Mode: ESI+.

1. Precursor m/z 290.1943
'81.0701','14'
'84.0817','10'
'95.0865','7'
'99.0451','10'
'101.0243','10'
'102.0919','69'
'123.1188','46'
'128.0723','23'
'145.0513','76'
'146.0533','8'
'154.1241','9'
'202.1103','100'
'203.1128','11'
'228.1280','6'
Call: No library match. No confident formula. Low-mass fragments fit 123.1188 C9H15+, 95.0865 C7H11+, 84.0817 C5H10N+. Elutes at 175 s.

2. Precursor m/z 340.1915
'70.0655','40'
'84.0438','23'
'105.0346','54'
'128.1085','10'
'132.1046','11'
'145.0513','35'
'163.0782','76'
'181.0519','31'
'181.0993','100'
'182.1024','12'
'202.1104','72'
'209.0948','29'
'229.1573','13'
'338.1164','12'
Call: Assigned ions: 181.0993 C9H13N2O2+, 145.0513 C6H9O4+, 105.0346 C7H5O+, 70.0655 C4H8N+. C16H26N3O5+; most likely C16H25N3O5 as [M+H]+. No structure assigned. Elutes at 175 s.
Structure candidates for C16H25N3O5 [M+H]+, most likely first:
- CC(C)CC(NC(=O)C1CCCN1C(=O)C1CCC(=O)N1)C(=O)O (in silico): 6%
- CCC(C)C(NC(=O)C1CCCN1C(=O)C1CCC(=O)N1)C(=O)O (in silico): 5%
- something else: 89%

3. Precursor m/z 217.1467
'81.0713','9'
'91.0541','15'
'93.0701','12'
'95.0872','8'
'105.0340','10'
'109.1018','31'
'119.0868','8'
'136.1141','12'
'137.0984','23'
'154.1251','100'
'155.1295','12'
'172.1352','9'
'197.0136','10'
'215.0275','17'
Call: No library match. No confident formula. Low-mass fragments fit 154.1251 C9H16NO+, 136.1141 C9H14N+, 95.0872 C7H11+, 81.0713 C6H9+. Elutes at 176 s.

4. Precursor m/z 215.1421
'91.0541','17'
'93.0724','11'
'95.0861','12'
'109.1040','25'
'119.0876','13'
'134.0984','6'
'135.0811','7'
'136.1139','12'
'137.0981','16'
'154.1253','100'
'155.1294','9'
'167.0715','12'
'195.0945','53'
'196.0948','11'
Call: Main product ions: 154.1253 C9H16NO+, 137.0981 C9H13O+, 91.0541 C7H7+. Ion formula probably C10H19N2O3+. Elutes at 177 s.
Structure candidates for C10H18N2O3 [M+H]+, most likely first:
- 2-[1-[(carbamoylamino)methyl]cyclohexyl]acetic acid, NC(=O)NCC1(CC(=O)O)CCCCC1: 22%
- something else: 78%

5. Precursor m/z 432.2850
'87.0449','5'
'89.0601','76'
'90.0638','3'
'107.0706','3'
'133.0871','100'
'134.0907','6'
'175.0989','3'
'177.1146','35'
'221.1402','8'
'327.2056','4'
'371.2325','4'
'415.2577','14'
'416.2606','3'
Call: [M+NH4]+ of C18H38O10, probably Nonaethylene glycol, OCCOCCOCCOCCOCCOCCOCCOCCOCCO. Likely class: Organooxygen compounds. Elutes at 178 s.
Structure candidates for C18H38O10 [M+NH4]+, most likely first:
- Nonaethylene glycol, OCCOCCOCCOCCOCCOCCOCCOCCOCCO: 87%
- something else: 13%

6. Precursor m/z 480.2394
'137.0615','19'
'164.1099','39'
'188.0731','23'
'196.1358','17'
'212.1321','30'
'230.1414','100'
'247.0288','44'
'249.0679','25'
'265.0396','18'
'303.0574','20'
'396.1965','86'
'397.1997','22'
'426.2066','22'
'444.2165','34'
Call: C23H34N3O8+; most likely C23H33N3O8 as [M+H]+. No structure assigned. Likely class: Carboxylic acids and derivatives. A better scan would help confirm this. Elutes at 179 s.
Structure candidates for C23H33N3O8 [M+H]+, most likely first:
- CC(C)CC(NCC(=O)C(O)C(O)C(O)CO)C(=O)NC(Cc1c[nH]c2ccccc12)C(=O)O (in silico): 12%
- CCC(C)C(NCC(=O)C(O)C(O)C(O)CO)C(=O)NC(Cc1c[nH]c2ccccc12)C(=O)O (in silico): 4%
- something else: 84%

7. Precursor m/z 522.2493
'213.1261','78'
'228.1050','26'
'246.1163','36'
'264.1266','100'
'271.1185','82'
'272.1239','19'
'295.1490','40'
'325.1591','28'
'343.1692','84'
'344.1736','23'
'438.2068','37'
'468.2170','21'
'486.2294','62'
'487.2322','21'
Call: C25H36N3O9+; most likely C25H35N3O9 as [M+H]+. No structure assigned. Likely class: Carboxylic acids and derivatives. A better scan would help confirm this. Elutes at 179 s.
Structure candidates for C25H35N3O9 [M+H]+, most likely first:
- O=C(CNC(Cc1ccccc1)C(=O)N1CCCC1C(=O)N1CCCC1C(=O)O)C(O)C(O)C(O)CO (in silico): 12%
- O=C(O)C1CCCN1C(=O)C1CCCN1C(=O)C(Cc1ccccc1)NCC1(O)OC(CO)C(O)C1O (in silico): 3%
- something else: 85%

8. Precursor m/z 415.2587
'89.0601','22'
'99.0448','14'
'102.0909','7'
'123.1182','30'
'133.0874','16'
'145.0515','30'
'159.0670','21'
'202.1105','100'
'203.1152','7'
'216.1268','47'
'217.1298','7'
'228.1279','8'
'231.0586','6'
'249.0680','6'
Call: Fragments: 145.0515 C6H9O4+, 123.1182 C9H15+. Ion formula probably C18H39O10+. Much of the strong signal is not assigned to this ion. Elutes at 180 s.

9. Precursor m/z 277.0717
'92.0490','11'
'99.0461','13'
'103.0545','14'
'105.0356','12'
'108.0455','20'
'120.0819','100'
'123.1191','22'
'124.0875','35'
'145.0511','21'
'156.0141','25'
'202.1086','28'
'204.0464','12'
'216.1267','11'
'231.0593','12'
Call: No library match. No confident formula. Low-mass fragments fit 120.0819 C8H10N+. Possible markers: 120.0819 (phenylalanine immonium). Elutes at 182 s.

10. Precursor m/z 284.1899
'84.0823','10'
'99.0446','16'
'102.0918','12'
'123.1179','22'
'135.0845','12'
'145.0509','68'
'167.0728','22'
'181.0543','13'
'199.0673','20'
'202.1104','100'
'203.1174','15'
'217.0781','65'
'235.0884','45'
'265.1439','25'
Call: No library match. No confident formula. Low-mass fragments fit 84.0823 C5H10N+. Elutes at 184 s.

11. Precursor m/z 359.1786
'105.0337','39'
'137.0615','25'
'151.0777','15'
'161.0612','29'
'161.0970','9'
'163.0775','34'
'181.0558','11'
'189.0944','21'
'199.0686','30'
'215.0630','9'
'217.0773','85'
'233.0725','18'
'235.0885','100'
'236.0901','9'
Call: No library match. Ranked ion formulas (unconfirmed): C20H24FN2O3+, score 0.12. Elutes at 185 s.

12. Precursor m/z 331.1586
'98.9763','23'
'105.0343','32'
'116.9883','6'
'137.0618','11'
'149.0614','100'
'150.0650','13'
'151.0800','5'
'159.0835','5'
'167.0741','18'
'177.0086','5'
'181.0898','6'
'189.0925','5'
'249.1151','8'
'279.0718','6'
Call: Ion formula probably C19H23O5+. Another ion of the same compound would help confirm this. Elutes at 187 s.

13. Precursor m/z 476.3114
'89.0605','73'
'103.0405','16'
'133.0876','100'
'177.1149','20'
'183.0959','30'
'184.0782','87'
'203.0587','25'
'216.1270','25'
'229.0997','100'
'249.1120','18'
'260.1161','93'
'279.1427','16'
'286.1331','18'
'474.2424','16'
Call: Assigned ions: 260.1161 C11H18NO6+, 184.0782 C12H10NO+, 133.0876 C6H13O3+. Ion formula probably C20H46NO11+. Elutes at 188 s.

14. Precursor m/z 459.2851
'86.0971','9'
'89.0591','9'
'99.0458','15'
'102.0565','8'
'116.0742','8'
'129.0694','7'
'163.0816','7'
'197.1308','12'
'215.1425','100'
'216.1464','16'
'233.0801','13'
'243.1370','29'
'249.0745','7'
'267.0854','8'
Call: [M+H]+ of C20H42O11, probably decaethylene glycol, OCCOCCOCCOCCOCCOCCOCCOCCOCCOCCO. A better scan would help confirm this. Elutes at 189 s.
Structure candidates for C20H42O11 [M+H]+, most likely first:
- decaethylene glycol, OCCOCCOCCOCCOCCOCCOCCOCCOCCOCCO: 74%
- something else: 26%

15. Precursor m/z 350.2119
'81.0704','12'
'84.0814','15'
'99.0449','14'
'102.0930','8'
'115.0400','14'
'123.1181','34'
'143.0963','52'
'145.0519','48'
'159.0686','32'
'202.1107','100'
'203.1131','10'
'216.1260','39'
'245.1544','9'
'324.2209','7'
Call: Tentatively Ile-Ala-Phe, CCC(C)C(N)C(=O)NC(C)C(=O)NC(Cc1ccccc1)C(=O)O or a related isomer (C18H27N3O4, [M+H]+). A better scan would help confirm this. Elutes at 191 s.
Structure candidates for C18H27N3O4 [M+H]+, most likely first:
- Ile-Ala-Phe, CCC(C)C(N)C(=O)NC(C)C(=O)NC(Cc1ccccc1)C(=O)O: 51%
- Leu-Ala-Phe, CC(C)CC(N)C(=O)NC(C)C(=O)NC(Cc1ccccc1)C(=O)O: 4%
- something else: 45%

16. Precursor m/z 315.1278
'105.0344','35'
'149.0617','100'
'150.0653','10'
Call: Main product ions: 149.0617 C9H9O2+, 105.0344 C7H5O+. [M+H]+ of C18H18O5; probably Diethylene glycol dibenzoate, O=C(OCCOCCOC(=O)c1ccccc1)c1ccccc1 or a near isomer. Elutes at 194 s.
Structure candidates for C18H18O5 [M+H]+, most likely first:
- Diethylene glycol dibenzoate, O=C(OCCOCCOC(=O)c1ccccc1)c1ccccc1: 48%
- something else: 52%

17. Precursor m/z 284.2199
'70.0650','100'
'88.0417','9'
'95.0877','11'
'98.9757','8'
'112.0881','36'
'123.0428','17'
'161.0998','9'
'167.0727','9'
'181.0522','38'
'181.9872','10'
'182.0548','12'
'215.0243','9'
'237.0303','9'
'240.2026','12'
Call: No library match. No confident formula. Low-mass fragments fit 95.0877 C7H11+, 70.0650 C4H8N+. Possible markers: 70.0650 (proline immonium). Elutes at 197 s.

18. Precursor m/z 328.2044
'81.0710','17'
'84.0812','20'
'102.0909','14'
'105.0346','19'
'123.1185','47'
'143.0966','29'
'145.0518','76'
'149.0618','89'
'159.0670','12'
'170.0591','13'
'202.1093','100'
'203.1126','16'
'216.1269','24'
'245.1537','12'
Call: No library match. Ranked ion formulas (unconfirmed): C19H26N3O2+, score 0.61. The first would be C19H25N3O2 as [M+H]+. Assuming C19H26N3O2+: assigned ions: 149.0618 C9H9O2+, 123.1185 C9H15+, 105.0346 C7H5O+, 84.0812 C5H10N+. Elutes at 197 s.

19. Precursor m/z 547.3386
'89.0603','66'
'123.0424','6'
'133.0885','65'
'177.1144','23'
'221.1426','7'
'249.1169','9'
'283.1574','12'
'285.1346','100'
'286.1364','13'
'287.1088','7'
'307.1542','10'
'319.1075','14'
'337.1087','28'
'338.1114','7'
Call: Assigned ions: 285.1346 C14H21O6+, 283.1574 C15H23O5+, 177.1144 C8H17O4+, 133.0885 C6H13O3+, 89.0603 C4H9O2+. [M+H]+ of C24H50O13, probably dodecaethylene glycol, OCCOCCOCCOCCOCCOCCOCCOCCOCCOCCOCCOCCO. Likely class: Organooxygen compounds. Elutes at 198 s.
Structure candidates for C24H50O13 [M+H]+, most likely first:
- dodecaethylene glycol, OCCOCCOCCOCCOCCOCCOCCOCCOCCOCCOCCOCCO: 75%
- something else: 25%

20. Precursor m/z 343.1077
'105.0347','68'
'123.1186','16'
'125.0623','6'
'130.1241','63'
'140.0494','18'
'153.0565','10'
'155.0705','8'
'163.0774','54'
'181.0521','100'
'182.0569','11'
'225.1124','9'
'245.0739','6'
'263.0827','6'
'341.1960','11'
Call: Peaks explained: 181.0521 C9H9O4+, 105.0347 C7H5O+. Tentatively COc1cc(C(=O)OCC2OC(O)C(O)C(O)C2O)cc(OC)c1O or a related isomer (C15H20O10, [M+H-H2O]+). Elutes at 199 s.
Structure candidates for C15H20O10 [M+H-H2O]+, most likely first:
- COc1cc(C(=O)OCC2OC(O)C(O)C(O)C2O)cc(OC)c1O: 30%
- Benzoic acid + 1O, 2MeO, O-Hex, COc1cc(C(=O)OC2OC(CO)C(O)C(O)C2O)cc(OC)c1O: 8%
- COc1cc(C(=O)OC2C(O)OC(CO)C(O)C2O)cc(OC)c1O: 5%
- COc1cc(C(=O)OC2C(O)C(O)OC(CO)C2O)cc(OC)c1O (in silico): 4%
- something else: 53%

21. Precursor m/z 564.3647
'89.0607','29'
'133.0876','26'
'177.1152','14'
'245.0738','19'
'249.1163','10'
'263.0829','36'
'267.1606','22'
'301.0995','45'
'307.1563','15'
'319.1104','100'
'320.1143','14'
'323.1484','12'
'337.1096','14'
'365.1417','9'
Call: Assigned ions: 133.0876 C6H13O3+, 89.0607 C4H9O2+. Ion formula probably C24H54NO13+. Elutes at 200 s.

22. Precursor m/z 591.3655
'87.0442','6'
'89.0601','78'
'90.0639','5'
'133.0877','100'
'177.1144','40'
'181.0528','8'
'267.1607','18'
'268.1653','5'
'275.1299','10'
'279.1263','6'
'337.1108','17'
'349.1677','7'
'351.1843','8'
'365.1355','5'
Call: [M+H]+ of C26H54O14, probably HO-PEG13-OH, OCCOCCOCCOCCOCCOCCOCCOCCOCCOCCOCCOCCOCCO. A better scan would help confirm this. Elutes at 203 s.
Structure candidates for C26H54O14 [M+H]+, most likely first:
- HO-PEG13-OH, OCCOCCOCCOCCOCCOCCOCCOCCOCCOCCOCCOCCOCCO: 78%
- something else: 22%

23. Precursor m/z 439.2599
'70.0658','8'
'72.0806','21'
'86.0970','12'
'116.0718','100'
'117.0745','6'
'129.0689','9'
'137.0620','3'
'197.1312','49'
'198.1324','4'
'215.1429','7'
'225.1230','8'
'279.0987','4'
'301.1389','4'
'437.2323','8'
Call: C21H35N4O6+; most likely C21H34N4O6 as [M+H]+. No structure assigned. A better scan would help confirm this. Elutes at 204 s.

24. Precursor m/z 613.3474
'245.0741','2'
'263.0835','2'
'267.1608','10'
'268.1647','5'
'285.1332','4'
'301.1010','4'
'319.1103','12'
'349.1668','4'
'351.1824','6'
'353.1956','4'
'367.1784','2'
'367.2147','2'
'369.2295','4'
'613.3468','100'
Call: Ion formula probably C26H54NaO14+. Another ion of the same compound would help confirm this. Elutes at 205 s.

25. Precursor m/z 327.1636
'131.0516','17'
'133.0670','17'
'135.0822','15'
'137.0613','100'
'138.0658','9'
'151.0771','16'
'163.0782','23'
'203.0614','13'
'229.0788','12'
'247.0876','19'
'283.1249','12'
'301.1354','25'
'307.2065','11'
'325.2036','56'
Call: Fragments: 151.0771 C9H11O2+, 137.0613 C8H9O2+, 135.0822 C9H11O+, 133.0670 C9H9O+, 131.0516 C9H7O+. The ion is C20H23O4+. Elutes at 205 s.

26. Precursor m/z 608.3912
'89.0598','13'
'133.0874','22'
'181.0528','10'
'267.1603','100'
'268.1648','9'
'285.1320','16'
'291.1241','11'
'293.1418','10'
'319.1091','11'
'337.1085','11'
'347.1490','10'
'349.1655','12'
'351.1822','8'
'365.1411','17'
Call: Fragment formulas: 267.1603 C15H23O4+, 133.0874 C6H13O3+, 89.0598 C4H9O2+. Tentatively HO-PEG13-OH, OCCOCCOCCOCCOCCOCCOCCOCCOCCOCCOCCOCCOCCO (C26H54O14, [M+NH4]+). Elutes at 205 s.
Structure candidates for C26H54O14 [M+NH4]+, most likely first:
- HO-PEG13-OH, OCCOCCOCCOCCOCCOCCOCCOCCOCCOCCOCCOCCOCCO: 64%
- something else: 36%

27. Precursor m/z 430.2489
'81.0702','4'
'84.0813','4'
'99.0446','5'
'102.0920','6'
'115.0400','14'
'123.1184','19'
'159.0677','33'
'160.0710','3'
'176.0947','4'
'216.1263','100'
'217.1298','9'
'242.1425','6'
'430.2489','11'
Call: [M+H]+ of C21H35NO8, probably COC(=O)CCC(=O)OCCN1C(C)(C)CC(OC(=O)CCC(=O)OC)CC1(C)C. Likely class: Carboxylic acids and derivatives. Elutes at 206 s.
Structure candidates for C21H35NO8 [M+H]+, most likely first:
- COC(=O)CCC(=O)OCCN1C(C)(C)CC(OC(=O)CCC(=O)OC)CC1(C)C: 78%
- something else: 22%

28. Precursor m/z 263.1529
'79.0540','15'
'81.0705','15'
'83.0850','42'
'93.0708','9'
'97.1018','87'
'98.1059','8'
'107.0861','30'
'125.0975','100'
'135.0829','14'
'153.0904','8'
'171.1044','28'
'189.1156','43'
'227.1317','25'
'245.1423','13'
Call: Likely the lipid MG 9:1;O2 (C12H22O6, [M+H]+). Elutes at 206 s.

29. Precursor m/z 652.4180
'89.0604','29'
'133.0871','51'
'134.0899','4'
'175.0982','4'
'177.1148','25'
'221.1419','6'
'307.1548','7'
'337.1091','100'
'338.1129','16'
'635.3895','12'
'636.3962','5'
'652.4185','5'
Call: Assigned ions: 635.3895 C28H59O15+, 177.1148 C8H17O4+, 133.0871 C6H13O3+, 89.0604 C4H9O2+. The ion is C28H62NO15+. Likely class: Organooxygen compounds. Elutes at 208 s.

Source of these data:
Sample origin: Homo sapiens
Mass spectrometer: maXis
Study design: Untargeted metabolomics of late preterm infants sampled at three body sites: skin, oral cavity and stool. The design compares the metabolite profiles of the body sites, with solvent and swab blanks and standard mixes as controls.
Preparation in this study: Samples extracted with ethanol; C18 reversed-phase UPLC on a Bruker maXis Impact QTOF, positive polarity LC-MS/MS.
Clinical group: healthy late preterm infant
Method: C18 RP-UPLC maXis Impact positive mode
Material: feces
MassIVE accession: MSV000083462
